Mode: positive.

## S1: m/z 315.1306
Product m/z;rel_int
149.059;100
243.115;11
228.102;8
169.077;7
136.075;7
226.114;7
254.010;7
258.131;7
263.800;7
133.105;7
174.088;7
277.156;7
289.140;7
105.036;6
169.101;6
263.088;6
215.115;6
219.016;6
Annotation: Ion formula probably C15H20N2NaO4+. This scan alone may not settle the call. Elutes at 224 s.

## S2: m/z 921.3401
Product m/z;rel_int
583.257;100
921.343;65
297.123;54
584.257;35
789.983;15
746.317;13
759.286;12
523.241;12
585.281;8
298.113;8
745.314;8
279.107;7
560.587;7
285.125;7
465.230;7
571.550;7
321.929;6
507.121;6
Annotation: Losses from the precursor: C6H10O5 to 759.286. Ion formula probably C42H58NaO21+. This scan alone may not settle the call. Elutes at 233 s.

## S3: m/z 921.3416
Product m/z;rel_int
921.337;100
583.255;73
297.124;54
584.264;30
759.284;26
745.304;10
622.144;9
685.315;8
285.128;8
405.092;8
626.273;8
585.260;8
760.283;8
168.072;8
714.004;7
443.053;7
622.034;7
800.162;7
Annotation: Losses from the precursor: C6H10O5 to 759.284. Ion formula probably C42H58NaO21+. This scan alone may not settle the call. Elutes at 234 s.

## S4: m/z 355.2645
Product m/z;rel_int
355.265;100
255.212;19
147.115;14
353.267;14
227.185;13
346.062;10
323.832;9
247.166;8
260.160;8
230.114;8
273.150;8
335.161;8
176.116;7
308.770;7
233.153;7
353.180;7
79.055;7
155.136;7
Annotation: Ion formula probably C24H35O2+. May be an in-source fragment. Elutes at 242 s.

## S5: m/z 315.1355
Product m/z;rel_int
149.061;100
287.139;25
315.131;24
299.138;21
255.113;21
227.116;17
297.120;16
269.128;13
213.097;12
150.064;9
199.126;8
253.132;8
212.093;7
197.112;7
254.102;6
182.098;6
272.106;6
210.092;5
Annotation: Losses from the precursor: C2H4O2 to 255.113. Ion C17H19N2O4+, likely [M+H]+ of C17H18N2O4; structure open. This scan alone may not settle the call. Elutes at 229 s.
Structure candidates, most likely first: C=CC1=C(C)C(=O)NC1=Cc1[nH]c(C=O)c(CCC(=O)O)c1C as [M+H]+ 0.25; C=CC1=C(C)C(=Cc2[nH]c(C=O)c(CCC(=O)O)c2C)NC1=O as [M+H]+ 0.12; CCC1=C(C)C(=O)NC1=Cc1[nH]c(C(=O)O)c(CCC(=O)O)c1C as [M+H-H2O]+ 0.03; none of these 0.60

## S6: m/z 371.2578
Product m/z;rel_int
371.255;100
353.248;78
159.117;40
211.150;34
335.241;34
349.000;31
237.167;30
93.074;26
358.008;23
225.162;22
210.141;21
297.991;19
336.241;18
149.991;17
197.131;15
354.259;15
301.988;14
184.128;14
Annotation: Losses from the precursor: H2O to 353.248. The ion is C24H35O3+. Elutes at 232 s.

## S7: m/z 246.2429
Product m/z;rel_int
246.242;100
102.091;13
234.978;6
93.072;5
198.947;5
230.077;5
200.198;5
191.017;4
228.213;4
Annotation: The ion is C14H32NO2+. Elutes at 235 s.

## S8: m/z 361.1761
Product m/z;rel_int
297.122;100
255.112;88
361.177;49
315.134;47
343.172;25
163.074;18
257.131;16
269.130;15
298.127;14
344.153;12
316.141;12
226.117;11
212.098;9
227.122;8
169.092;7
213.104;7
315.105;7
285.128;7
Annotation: Losses from the precursor: C2H6O to 315.134. Ion C19H25N2O5+, likely [M+H]+ of C19H24N2O5; structure open. This scan alone may not settle the call. Elutes at 226 s.
Structure candidates for C19H24N2O5 [M+H]+, most likely first: CCOC(=O)C(=NO)C1=NC2(CCCC2)Cc2cc(OC)c(OC)cc21 0.28; CCOC(=O)c1cnc2c(OC)cccc2c1NCCCCCC(=O)O 0.05; CCON=C(C)C1=C(O)CC(c2cc(NC(C)=O)ccc2OC)CC1=O 0.04; none of these 0.63

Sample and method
Source: Homo sapiens
Instrument: impact
Preparation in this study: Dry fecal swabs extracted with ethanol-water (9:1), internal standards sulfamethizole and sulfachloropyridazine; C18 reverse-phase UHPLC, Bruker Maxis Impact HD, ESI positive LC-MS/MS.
Run details: time: day 18; method: C18 reverse phase, ESI positive, Maxis Impact HD; extract: ethanol-water (9:1); material: feces; clinical group: healthy
Data set: Malawi Legume Study
Tags: Stool, metabolomics
Accession: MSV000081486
